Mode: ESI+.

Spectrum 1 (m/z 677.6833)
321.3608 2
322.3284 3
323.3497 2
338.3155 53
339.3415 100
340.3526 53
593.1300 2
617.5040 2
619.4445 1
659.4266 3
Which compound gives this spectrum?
Ion formula probably C44H87N2O2+. What was isolated is the M+2 isotope of that ion. It comes off at 13.8 min.

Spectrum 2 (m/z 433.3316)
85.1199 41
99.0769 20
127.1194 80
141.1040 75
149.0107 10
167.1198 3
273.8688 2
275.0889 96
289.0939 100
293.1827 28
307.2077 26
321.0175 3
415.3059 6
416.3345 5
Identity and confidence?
Ion formula probably C27H45O4+. This scan alone may not settle the call. Some main peaks are unassigned, so the spectrum may be mixed. It comes off at 14.3 min.

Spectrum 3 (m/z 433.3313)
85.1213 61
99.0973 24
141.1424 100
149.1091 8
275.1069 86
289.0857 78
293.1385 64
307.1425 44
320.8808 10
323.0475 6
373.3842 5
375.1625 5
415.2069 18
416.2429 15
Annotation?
Ion formula probably C27H45O4+. This scan alone may not settle the call. Some main peaks are unassigned, so the spectrum may be mixed. It comes off at 13.9 min.

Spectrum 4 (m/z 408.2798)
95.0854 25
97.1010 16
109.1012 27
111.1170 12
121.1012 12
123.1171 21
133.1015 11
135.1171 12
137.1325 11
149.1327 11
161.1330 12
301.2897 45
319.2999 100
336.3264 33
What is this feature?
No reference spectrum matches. No confident formula. By mass alone: 123.1171 C9H15+, 109.1012 C8H13+, 95.0854 C7H11+. It comes off at 12.8 min.

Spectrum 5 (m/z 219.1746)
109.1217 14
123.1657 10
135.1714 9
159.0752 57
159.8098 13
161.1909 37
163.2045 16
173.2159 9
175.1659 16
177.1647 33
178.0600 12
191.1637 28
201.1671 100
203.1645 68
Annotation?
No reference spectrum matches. No confident formula. Losses from the precursor: C2H2O to 177.1647. It comes off at 13.6 min.

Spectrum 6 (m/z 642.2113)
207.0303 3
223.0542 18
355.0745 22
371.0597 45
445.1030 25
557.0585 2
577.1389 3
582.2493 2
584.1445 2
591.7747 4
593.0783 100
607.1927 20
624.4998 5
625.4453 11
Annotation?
Reads as siloxane background ion. This scan alone may not settle the call. It comes off at 13.0 min.

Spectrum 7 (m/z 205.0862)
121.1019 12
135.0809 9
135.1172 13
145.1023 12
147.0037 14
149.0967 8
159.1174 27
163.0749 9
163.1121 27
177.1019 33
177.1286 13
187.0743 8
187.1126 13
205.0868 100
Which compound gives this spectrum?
Ion formula C12H13O3+; adduct and structure open. This scan alone may not settle the call. It comes off at 14.0 min.

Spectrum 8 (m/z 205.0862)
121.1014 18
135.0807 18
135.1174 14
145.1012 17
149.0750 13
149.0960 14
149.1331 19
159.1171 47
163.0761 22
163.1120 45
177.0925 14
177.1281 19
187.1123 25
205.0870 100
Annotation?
Ion formula probably C12H13O3+. This scan alone may not settle the call. It comes off at 13.4 min.

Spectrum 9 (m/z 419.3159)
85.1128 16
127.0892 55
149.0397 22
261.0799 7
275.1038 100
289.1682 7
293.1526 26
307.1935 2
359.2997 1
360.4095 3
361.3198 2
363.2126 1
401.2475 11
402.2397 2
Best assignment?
Ion formula probably C26H43O4+. This scan alone may not settle the call. Some main peaks are unassigned, so the spectrum may be mixed. It comes off at 13.8 min.

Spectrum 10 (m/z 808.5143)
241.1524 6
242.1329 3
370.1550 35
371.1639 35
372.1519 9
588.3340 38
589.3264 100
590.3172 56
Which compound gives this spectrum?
Ion formula probably C48H69N3NaO6+. What was isolated is the M+2 isotope of that ion. It comes off at 14.2 min.

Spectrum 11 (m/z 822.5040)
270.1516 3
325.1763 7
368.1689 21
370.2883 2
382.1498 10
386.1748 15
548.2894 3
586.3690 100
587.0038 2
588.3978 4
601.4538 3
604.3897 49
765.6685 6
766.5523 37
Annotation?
Ion formula probably C48H69N3NaO7+. This scan alone may not settle the call. It comes off at 13.5 min.

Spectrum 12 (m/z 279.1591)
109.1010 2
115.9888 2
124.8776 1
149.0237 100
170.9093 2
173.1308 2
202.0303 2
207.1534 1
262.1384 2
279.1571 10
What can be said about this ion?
[M+H]+ of C16H22O4; a weak lead is Dibutyl phthalate, CCCCOC(=O)c1ccccc1C(=O)OCCCC or something close to it. It comes off at 13.8 min.
Structure candidates for C16H22O4 [M+H]+, most likely first: Dibutyl phthalate, CCCCOC(=O)c1ccccc1C(=O)OCCCC 0.51; Diisobutyl phthalate, CC(C)COC(=O)c1ccccc1C(=O)OCC(C)C 0.07; MEHP, CCCCC(CC)COC(=O)c1ccccc1C(=O)O 0.05; none of these 0.37

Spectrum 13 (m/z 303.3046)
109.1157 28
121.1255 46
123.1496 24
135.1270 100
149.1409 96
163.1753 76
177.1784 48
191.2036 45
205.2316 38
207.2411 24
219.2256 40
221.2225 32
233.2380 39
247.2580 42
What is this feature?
Ion formula C22H39+; adduct and structure open. This scan alone may not settle the call. It comes off at 13.8 min.

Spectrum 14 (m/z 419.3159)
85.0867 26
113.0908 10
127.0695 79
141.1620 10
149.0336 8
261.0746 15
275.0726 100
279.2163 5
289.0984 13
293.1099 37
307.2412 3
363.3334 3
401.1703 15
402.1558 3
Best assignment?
Ion formula C26H43O4+; adduct and structure open. This scan alone may not settle the call. Some main peaks are unassigned, so the spectrum may be mixed. It comes off at 13.2 min.

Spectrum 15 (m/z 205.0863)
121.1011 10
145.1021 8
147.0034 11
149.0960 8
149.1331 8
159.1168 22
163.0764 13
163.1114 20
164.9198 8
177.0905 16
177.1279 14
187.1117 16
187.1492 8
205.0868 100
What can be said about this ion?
Ion formula probably C12H13O3+. This scan alone may not settle the call. It comes off at 12.8 min.

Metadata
Organism or sample type: Homo sapiens
Mass spectrometer: LTQ Velos ETD
Preparation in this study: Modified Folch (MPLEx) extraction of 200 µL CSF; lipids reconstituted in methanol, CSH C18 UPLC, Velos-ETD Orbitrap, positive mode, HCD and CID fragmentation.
Method: lipidomics LC-MS/MS positive mode
Clinical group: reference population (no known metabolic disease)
Material: cerebrospinal fluid
Project: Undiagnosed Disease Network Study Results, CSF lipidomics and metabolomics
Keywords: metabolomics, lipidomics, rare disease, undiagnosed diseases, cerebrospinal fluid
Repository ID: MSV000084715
